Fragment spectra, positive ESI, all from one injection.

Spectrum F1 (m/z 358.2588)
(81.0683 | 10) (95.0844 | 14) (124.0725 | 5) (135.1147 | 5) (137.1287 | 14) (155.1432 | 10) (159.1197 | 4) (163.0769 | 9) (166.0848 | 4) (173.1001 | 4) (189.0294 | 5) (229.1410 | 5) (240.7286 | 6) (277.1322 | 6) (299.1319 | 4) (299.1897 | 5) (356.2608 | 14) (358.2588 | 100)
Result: Best ion formula, uncertain: C19H36NO5+. This scan alone may not settle the call. Observed at 4.0 min.

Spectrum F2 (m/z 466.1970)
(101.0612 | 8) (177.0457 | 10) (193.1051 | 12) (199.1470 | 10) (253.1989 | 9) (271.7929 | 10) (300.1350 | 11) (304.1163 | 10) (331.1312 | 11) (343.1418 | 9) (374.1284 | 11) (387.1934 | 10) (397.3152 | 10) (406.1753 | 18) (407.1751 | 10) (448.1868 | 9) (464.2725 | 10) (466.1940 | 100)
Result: Best ion formula, uncertain: C25H28N3O6+. Observed at 4.0 min.

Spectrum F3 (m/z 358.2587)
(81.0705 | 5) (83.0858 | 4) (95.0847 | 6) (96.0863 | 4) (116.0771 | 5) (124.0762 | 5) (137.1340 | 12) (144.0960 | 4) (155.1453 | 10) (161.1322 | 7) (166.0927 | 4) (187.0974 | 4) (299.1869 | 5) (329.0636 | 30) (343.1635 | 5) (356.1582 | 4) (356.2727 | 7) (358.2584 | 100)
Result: Best ion formula, uncertain: C19H36NO5+. This scan alone may not settle the call. Observed at 4.1 min.

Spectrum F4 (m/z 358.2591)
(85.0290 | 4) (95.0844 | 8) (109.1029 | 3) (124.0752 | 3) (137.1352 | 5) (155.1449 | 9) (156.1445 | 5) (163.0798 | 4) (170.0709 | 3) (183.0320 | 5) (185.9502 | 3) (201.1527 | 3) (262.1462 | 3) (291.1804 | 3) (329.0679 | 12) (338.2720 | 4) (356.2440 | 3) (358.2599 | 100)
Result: Best ion formula, uncertain: C19H36NO5+. This scan alone may not settle the call. Observed at 4.1 min.

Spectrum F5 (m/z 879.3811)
(145.0284 | 9) [C9H5O2+] (177.0537 | 100) [C10H9O3+] (178.0588 | 10) (201.0582 | 9) (266.1529 | 8) [C18H20NO+] (291.1338 | 16) [C15H19N2O4+] (307.0923 | 15) [C14H15N2O6+] (308.0689 | 11) (323.0938 | 15) [C22H13NO2+•] (325.1046 | 33) [C17H15N3O4+•] (326.1101 | 18) [C14H18N2O7+•] (351.0868 | 29) [C21H11N4O2+] (352.0994 | 11) (439.1904 | 18) (585.2478 | 10) (589.2770 | 9) [C35H41O8+] (703.2670 | 8) [C46H39O7+] (879.3840 | 76) [C48H55N4O12+ (precursor)]
Result: Likely formula C48H54N4O12 ([M+H]+, ion C48H55N4O12+). This scan alone may not settle the call. Observed at 4.1 min.

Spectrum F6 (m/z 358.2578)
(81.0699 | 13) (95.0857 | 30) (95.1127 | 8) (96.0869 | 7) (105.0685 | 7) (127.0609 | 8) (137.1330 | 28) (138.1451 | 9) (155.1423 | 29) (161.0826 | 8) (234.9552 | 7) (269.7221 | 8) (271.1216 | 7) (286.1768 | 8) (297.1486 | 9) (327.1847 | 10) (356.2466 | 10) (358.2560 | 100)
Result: Best ion formula, uncertain: C19H36NO5+. This scan alone may not settle the call. Observed at 4.1 min.

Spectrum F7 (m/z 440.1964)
(145.0295 | 21) (173.1351 | 7) (177.0542 | 100) [C10H9O3+] (208.0369 | 6) (208.0947 | 5) (252.0777 | 9) (261.0545 | 6) [C17H9O3+] (291.1359 | 12) [C18H17N3O+•] (292.0717 | 6) [C16H10N3O3+] (292.1306 | 7) (293.0858 | 7) (308.0562 | 9) (308.1003 | 5) (325.1031 | 12) (326.1160 | 9) [C22H16NO2+] (330.1394 | 7) (351.0858 | 10) (410.0180 | 7)
Result: Best ion formula, uncertain: C27H26N3O3+. Observed at 4.1 min.

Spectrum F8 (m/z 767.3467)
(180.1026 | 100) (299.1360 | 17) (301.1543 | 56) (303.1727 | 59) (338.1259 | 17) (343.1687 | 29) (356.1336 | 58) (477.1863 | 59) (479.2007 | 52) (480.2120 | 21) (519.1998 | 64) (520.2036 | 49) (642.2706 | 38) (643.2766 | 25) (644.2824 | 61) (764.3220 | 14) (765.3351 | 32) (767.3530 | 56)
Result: Formula: undetermined. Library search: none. Observed at 4.1 min.

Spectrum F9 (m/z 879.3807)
(152.0928 | 11) (177.0550 | 61) [C10H9O3+] (260.1055 | 12) [C18H14NO+] (266.1572 | 12) (291.1338 | 19) [C15H19N2O4+] (293.0820 | 16) (304.1786 | 13) (308.0701 | 12) (325.1059 | 22) [C19H17O5+] (351.0838 | 23) [C18H13N3O5+•] (361.0814 | 10) [C20H13N2O5+] (439.1879 | 19) (468.6752 | 12) (571.6021 | 12) (633.2595 | 14) [C38H37N2O7+] (703.3480 | 11) [C42H47N4O6+] (857.9448 | 10) (879.3835 | 100) [C48H55N4O12+ (precursor)]
Result: Likely formula C48H54N4O12 ([M+H]+, ion C48H55N4O12+). This scan alone may not settle the call. Observed at 4.1 min.

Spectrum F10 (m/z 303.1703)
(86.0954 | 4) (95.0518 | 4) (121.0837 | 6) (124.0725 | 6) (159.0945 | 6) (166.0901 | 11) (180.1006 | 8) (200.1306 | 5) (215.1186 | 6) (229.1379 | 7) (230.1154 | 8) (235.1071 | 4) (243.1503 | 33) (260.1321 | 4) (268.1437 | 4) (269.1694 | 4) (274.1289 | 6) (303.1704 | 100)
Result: Best ion formula, uncertain: C17H23N2O3+. Observed at 4.1 min.

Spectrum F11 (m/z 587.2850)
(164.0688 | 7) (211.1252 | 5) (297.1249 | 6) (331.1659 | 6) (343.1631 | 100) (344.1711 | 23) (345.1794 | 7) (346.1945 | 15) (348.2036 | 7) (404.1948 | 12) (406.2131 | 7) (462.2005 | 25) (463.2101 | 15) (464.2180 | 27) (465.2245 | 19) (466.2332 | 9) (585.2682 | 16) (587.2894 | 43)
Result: Likely formula C33H38N4O6 ([M+H]+, ion C33H39N4O6+). Observed at 4.1 min.

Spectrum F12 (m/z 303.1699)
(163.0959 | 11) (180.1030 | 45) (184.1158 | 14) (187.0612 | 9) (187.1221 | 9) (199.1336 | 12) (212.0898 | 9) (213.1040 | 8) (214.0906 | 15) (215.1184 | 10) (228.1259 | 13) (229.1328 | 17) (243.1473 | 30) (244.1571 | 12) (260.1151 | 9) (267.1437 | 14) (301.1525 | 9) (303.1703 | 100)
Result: The ion is C17H23N2O3+. This scan alone may not settle the call. Observed at 4.2 min.

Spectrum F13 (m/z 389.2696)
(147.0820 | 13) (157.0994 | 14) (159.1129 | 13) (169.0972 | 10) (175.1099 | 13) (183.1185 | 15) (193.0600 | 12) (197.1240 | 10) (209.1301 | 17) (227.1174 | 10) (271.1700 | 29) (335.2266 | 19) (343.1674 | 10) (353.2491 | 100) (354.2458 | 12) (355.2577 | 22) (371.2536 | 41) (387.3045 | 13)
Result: Small ions: 169.0972 C8H13N2O2+, 159.1129 C7H15N2O2+. Formula: undetermined. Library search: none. Observed at 4.2 min.

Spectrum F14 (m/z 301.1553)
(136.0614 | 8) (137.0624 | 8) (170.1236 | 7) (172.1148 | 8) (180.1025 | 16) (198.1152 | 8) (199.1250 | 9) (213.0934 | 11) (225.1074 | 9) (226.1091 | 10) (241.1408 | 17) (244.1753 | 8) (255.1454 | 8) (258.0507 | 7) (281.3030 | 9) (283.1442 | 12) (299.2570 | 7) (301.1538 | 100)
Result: Best ion formula, uncertain: C17H21N2O3+. This scan alone may not settle the call. Observed at 4.2 min.

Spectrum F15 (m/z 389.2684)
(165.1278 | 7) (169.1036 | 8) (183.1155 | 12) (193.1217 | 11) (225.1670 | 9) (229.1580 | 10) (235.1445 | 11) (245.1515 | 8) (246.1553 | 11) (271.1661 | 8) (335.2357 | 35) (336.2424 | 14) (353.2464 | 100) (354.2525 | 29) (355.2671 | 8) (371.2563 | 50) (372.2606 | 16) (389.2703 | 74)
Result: Mass differences fit H2O to 371.2563, 2 H2O to 353.2464, 3 H2O to 335.2357. Candidate ion formulas, none certain: C24H37O4+ 0.95. If C24H37O4+: peaks explained: 371.2563 C24H35O3+, 353.2464 C24H33O2+, 335.2357 C24H31O+, 229.1580 C16H21O+, 193.1217 C12H17O2+, 183.1155 C14H15+, 165.1278 C11H17O+. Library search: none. Observed at 4.2 min.

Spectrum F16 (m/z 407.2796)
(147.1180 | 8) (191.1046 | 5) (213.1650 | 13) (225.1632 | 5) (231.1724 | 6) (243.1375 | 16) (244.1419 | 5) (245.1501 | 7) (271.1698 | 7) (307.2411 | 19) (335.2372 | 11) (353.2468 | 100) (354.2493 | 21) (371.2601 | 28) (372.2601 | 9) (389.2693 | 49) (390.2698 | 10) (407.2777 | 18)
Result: The ion is C24H39O5+. This scan alone may not settle the call. Observed at 4.3 min.

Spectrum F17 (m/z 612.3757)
(147.1149 | 6) (158.0803 | 7) [C7H12NO3+] (177.0508 | 6) (185.1310 | 11) [C14H17+] (187.1472 | 7) [C14H19+] (189.1285 | 9) (189.1598 | 6) (321.2590 | 8) (339.2699 | 23) (340.2766 | 7) (414.2558 | 8) (414.3005 | 100) [C26H40NO3+] (415.3064 | 27) (416.3092 | 10) (432.3106 | 88) [C26H42NO4+] (433.3076 | 15) [C30H41O2+] (450.3249 | 13) (451.3310 | 9)
Result: Likely formula C32H53NO10 ([M+H]+, ion C32H54NO10+). This scan alone may not settle the call. Observed at 4.3 min.
Structure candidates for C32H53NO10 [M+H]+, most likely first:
CC(CCC(=O)NCC(=O)O)C1CCC2C3CCC4CC(OC5OC(CO)C(O)C(O)C5O)CCC4(C)C3CC(O)C12C: 0.19
CC(CCC(=O)NCC(=O)O)C1CCC2C3C(O)CC4CC(OC5OC(CO)C(O)C(O)C5O)CCC4(C)C3CCC12C (in silico): 0.07
CC(CCC(=O)NCC(=O)O)C1CCC2C3CCC4CC(O)CCC4(C)C3CC(OC3OC(CO)C(O)C(O)C3O)C12C (in silico): 0.03
something else: 0.71

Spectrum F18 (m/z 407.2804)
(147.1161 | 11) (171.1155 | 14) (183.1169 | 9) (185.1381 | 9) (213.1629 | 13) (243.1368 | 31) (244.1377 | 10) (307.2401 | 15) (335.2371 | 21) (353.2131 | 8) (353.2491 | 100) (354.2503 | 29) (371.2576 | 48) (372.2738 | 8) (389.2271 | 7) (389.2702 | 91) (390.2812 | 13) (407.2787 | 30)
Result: The ion is C24H39O5+. This scan alone may not settle the call. Observed at 4.3 min.

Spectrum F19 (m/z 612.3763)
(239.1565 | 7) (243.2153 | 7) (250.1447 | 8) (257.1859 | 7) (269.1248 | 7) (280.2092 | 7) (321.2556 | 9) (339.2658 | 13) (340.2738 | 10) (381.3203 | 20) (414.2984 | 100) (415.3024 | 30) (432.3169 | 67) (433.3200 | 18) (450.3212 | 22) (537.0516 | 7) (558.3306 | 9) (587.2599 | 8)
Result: The ion is C32H54NO10+. This scan alone may not settle the call. Observed at 4.3 min.

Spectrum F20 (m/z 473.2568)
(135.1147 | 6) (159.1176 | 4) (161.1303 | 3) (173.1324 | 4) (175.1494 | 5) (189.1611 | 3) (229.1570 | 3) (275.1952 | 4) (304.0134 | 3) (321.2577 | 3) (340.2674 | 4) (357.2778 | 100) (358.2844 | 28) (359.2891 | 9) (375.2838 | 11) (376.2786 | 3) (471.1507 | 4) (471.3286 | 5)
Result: The ion is C24H41O7S+. This scan alone may not settle the call. Some main peaks are unassigned, so the spectrum may be mixed. Observed at 4.3 min.

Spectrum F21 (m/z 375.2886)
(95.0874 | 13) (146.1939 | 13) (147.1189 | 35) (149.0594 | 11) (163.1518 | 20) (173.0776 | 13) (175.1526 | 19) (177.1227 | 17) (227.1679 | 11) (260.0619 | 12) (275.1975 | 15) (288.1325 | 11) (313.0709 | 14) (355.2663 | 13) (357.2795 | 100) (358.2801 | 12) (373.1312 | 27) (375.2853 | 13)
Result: The ion is C24H39O3+. Some main peaks are unassigned, so the spectrum may be mixed. Observed at 4.3 min.

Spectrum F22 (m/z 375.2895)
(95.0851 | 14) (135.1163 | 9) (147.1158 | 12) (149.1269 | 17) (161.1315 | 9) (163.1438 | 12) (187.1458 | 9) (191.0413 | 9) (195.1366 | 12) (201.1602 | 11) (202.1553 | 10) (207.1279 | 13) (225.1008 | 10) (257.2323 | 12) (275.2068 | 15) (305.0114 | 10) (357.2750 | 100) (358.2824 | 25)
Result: The ion is C24H39O3+. Observed at 4.3 min.

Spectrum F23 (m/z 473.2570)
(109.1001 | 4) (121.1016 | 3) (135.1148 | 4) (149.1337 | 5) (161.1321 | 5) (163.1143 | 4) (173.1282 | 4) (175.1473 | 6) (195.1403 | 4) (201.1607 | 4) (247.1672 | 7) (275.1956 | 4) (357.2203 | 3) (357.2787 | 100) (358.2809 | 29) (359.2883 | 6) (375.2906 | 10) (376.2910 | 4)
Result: The ion is C24H41O7S+. This scan alone may not settle the call. Observed at 4.3 min.

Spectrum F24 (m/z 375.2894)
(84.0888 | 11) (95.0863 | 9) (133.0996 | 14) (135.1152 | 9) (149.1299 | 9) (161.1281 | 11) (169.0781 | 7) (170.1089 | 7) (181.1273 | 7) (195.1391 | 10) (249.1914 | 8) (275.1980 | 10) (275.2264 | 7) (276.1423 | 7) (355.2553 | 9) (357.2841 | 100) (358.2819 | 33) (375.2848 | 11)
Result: The ion is C24H39O3+. Observed at 4.4 min.

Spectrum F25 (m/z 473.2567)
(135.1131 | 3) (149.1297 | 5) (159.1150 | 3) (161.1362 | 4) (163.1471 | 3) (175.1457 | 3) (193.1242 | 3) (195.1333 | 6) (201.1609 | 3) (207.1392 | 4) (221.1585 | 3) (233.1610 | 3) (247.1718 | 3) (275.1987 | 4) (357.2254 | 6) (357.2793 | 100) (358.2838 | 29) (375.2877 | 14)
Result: The ion is C24H41O7S+. This scan alone may not settle the call. Observed at 4.4 min.

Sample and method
Sample origin: Homo sapiens
Mass spectrometer: impact
Preparation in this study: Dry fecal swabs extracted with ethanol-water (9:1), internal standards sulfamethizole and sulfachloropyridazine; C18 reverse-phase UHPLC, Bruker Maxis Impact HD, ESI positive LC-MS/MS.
Run details: time: day 18; clinical group: healthy; material: feces; method: C18 reverse phase, ESI positive, Maxis Impact HD; extract: ethanol-water (9:1)
Data set: Malawi Legume Study
